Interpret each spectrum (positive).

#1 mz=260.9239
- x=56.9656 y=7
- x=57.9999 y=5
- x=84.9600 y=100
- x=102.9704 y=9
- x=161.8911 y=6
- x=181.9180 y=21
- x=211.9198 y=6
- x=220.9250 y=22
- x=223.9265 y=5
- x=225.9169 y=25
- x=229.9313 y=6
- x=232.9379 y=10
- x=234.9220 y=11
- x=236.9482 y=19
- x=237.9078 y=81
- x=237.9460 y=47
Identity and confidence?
Likely inorganic or metal-containing ion. Confidence 0.65. Observed at 1.0 min.

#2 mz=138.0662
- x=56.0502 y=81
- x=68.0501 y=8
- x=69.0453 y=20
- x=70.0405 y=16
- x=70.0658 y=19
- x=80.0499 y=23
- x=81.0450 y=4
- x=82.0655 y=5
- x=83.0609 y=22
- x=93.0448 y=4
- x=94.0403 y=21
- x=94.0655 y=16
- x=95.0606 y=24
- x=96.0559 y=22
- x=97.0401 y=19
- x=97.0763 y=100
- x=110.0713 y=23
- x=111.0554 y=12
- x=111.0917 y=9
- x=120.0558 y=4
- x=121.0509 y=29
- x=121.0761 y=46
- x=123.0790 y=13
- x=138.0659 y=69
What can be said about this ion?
Composition C6H8N3O+; not identified further. Confidence 1.00. Observed at 12.0 min.
Peaks: 138.0659 precursor; 111.0554 C5H7N2O+ loss of HCN; 110.0713 C5H8N3+ loss of CO; 97.0401 C4H5N2O+ loss of C2H3N; 96.0559 C4H6N3+ loss of C2H2O; 95.0606 C5H7N2+ loss of HNCO; 94.0403 C4H4N3+ loss of C2H4O; 93.0448 C5H5N2+ loss of CH3NO; 83.0609 C4H7N2+ loss of C2HNO; 82.0655 C5H8N+ loss of CN2O; 80.0499 C5H6N+ loss of CH2N2O; 70.0658 C4H8N+ loss of C2N2O; 69.0453 C3H5N2+ loss of C3H3NO; 68.0501 C4H6N+ loss of C2H2N2O; 56.0502 C3H6N+ loss of C3H2N2O

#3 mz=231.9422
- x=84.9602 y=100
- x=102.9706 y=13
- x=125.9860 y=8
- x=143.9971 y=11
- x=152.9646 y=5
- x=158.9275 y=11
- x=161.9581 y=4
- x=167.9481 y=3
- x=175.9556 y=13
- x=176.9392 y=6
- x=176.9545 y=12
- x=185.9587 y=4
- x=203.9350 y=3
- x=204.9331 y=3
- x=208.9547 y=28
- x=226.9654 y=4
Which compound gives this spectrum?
Likely inorganic or metal-containing ion. Confidence 0.80. Observed at 3.4 min.

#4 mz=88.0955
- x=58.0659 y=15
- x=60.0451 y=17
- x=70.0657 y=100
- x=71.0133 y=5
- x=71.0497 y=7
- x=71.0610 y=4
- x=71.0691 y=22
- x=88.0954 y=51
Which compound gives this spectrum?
No annotation. Observed at 10.0 min.

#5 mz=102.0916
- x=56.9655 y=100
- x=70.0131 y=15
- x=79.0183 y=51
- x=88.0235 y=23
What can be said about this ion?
Best ion formula, uncertain: C5H12NO+. Another ion of the same compound would help confirm this. Some main peaks are unassigned, so the spectrum may be mixed. Observed at 0.4 min.

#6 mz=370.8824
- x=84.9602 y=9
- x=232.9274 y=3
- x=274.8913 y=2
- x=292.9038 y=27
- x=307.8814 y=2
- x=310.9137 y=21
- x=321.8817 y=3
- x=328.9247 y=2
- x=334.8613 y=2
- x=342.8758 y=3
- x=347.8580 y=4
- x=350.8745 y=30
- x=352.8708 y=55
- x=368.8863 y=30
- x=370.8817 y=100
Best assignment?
Likely inorganic or metal-containing ion. Confidence 0.80. Observed at 12.5 min.

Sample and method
MS platform: Q Exactive Plus
Preparation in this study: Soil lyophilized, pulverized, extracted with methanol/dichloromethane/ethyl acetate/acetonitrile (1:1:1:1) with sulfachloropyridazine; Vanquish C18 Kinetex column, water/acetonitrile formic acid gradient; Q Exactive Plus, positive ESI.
Run type: pooled QC
Method: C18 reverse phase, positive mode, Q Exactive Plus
Study: Universtiy of Oklahoma USA soils 2019
